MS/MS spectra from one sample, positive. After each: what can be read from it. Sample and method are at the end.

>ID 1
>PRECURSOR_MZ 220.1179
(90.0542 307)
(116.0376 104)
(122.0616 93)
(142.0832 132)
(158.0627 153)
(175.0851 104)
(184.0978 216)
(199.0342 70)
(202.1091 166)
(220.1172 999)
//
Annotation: Tentatively pantothenic acid, CC(C)(CO)C(O)C(=O)NCCC(=O)O (C9H17NO5, [M+H]+). It comes off at 0.6 min.

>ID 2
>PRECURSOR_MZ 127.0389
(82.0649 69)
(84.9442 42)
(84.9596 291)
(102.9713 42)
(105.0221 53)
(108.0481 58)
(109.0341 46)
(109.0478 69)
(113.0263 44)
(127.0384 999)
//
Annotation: Ion formula probably C6H7O3+. This scan alone may not settle the call. It comes off at 0.6 min.

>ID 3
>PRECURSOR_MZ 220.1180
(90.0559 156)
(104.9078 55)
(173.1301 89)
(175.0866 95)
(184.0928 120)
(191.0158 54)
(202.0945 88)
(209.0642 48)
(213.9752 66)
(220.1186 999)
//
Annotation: Tentatively pantothenic acid, CC(C)(CO)C(O)C(=O)NCCC(=O)O or a related isomer (C9H17NO5, [M+H]+). It comes off at 0.6 min.

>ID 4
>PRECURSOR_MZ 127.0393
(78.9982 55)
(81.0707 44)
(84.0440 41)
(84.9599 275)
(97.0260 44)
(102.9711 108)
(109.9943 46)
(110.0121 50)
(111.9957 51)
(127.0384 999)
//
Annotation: Ion formula probably C6H7O3+. This scan alone may not settle the call. It comes off at 0.6 min.

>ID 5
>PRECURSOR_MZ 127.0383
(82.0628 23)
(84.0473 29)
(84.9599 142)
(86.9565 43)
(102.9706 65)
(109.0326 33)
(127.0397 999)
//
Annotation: Likely inorganic or metal-containing ion. This scan alone may not settle the call. It comes off at 0.7 min.

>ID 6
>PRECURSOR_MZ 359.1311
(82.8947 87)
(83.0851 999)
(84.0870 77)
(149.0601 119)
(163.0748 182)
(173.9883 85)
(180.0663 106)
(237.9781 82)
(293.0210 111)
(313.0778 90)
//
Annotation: Ion formula probably C12H27N2O6S2+. Another ion of the same compound would help confirm this. It comes off at 0.8 min.
Peaks:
313.0778: C11H21O6S2+ (CH6N2 lost)
180.0663: C9H10NO3+
163.0748: C10H11O2+
149.0601: C9H9O2+
83.0851: C6H11+

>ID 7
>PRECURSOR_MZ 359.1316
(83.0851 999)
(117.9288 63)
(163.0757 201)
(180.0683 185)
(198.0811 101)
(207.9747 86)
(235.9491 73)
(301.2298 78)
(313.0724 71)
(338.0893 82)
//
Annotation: Tentatively Cyclamate, O=S(=O)(O)NC1CCCCC1 (C6H13NO3S, [2M+H]+). Another ion of the same compound would help confirm this. It comes off at 0.8 min.
Peaks:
198.0811: C6H16NO4S+
163.0757: C10H11O2+
83.0851: C6H11+

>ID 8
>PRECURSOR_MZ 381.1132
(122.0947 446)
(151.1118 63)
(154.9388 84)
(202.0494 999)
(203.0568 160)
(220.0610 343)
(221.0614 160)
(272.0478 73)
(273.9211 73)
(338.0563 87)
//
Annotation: Tentatively Cyclamate, O=S(=O)(O)NC1CCCCC1 (C6H13NO3S, [2M+Na]+). Likely class: Organic sulfuric acids and derivatives. Another ion of the same compound would help confirm this. It comes off at 0.8 min.
Peaks:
122.0947: C6H13NNa+

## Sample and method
Species: Homo sapiens
Mass spectrometer: impact
Study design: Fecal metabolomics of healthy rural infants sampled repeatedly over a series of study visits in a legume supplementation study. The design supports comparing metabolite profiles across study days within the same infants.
Run details: material: feces; time: day 0; method: C18 reverse phase, ESI positive, Maxis Impact HD; extract: ethanol-water (9:1); clinical group: healthy
Data set: Malawi Legume Study
Accession: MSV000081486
